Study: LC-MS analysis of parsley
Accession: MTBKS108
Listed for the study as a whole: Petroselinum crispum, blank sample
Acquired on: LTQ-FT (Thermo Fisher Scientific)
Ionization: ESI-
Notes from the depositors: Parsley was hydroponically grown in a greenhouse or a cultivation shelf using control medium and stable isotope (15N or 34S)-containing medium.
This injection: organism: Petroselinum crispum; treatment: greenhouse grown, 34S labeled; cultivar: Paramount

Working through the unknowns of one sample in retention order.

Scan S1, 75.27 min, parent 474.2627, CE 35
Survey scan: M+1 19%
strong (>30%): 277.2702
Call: Best ion formula, uncertain: C23H41NO7P-. This scan alone may not settle the call. Much of the strong signal is not assigned to this ion.

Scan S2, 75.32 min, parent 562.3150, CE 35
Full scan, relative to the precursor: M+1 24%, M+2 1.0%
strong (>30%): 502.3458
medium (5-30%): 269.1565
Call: Best ion formula, uncertain: C27H49NO9P-. This scan alone may not settle the call. Much of the strong signal is not assigned to this ion.

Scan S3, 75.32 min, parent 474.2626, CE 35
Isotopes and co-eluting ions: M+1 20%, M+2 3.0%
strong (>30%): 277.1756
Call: Best ion formula, uncertain: C23H41NO7P-. This scan alone may not settle the call. Much of the strong signal is not assigned to this ion.

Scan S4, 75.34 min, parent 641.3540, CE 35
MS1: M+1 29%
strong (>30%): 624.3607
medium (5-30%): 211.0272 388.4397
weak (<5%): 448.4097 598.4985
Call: Best ion formula, uncertain: C33H53O12-. This scan alone may not settle the call. Much of the strong signal is not assigned to this ion.

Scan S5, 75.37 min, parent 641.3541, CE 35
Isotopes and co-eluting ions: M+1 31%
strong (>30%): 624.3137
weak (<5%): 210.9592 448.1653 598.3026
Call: Best ion formula, uncertain: C33H53O12-. This scan alone may not settle the call.

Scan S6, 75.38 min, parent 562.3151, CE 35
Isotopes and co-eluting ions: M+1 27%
strong (>30%): 269.0444 502.3077 [C26H47O7P-•] 503.2985
medium (5-30%): 431.2308
Call: Best ion formula, uncertain: C27H49NO9P-. This scan alone may not settle the call. (p = 0.83)

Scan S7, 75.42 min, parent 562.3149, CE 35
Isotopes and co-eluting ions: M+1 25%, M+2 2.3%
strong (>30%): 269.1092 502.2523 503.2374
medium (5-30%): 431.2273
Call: Best ion formula, uncertain: C27H49NO9P-. This scan alone may not settle the call. Much of the strong signal is not assigned to this ion.

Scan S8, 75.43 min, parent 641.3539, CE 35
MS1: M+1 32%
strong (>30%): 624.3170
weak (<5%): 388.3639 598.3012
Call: Best ion formula, uncertain: C33H53O12-. This scan alone may not settle the call.

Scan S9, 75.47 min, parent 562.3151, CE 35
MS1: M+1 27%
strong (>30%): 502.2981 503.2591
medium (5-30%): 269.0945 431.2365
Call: Best ion formula, uncertain: C27H49NO9P-. This scan alone may not settle the call.

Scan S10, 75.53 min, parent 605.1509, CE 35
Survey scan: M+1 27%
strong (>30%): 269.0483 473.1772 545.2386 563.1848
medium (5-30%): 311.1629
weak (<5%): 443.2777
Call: Composition C28H29O15-; not identified further. This scan alone may not settle the call. Much of the strong signal is not assigned to this ion.

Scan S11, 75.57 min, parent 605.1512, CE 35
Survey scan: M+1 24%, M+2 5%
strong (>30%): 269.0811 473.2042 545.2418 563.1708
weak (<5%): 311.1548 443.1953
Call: Composition C28H29O15-; not identified further. This scan alone may not settle the call. Much of the strong signal is not assigned to this ion.

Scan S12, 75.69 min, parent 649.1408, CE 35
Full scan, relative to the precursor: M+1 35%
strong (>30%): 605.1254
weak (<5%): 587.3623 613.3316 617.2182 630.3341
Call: Tentative formulas, best first: C37H24F3N2O4S-, score 0.17.

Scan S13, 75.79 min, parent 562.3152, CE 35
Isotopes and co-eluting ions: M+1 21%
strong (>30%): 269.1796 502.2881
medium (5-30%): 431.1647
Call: Best ion formula, uncertain: C27H49NO9P-. Much of the strong signal is not assigned to this ion.

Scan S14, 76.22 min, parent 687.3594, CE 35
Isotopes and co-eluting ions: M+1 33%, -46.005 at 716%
strong (>30%): 279.3052 [C20H39-]
medium (5-30%): 255.3128 256.2042 406.3398 424.5057 457.3253 585.4761 613.3565 623.4378 636.7330 641.4477 642.7884 643.4734
weak (<5%): 299.2957 [C19H39O2-] 422.0216 423.1704 [C14H31O14-] 473.0118 477.0959 498.3488 501.2725 529.5341 587.4881 596.9222 602.1420 625.4718 640.2470 651.8172 669.4396
Call: Best ion formula, uncertain: C34H55O14-. (p = 0.54)

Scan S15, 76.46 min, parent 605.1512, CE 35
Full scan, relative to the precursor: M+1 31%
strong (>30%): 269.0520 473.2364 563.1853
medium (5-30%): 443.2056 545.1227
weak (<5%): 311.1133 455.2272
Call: Composition C28H29O15-; not identified further. This scan alone may not settle the call. Much of the strong signal is not assigned to this ion.
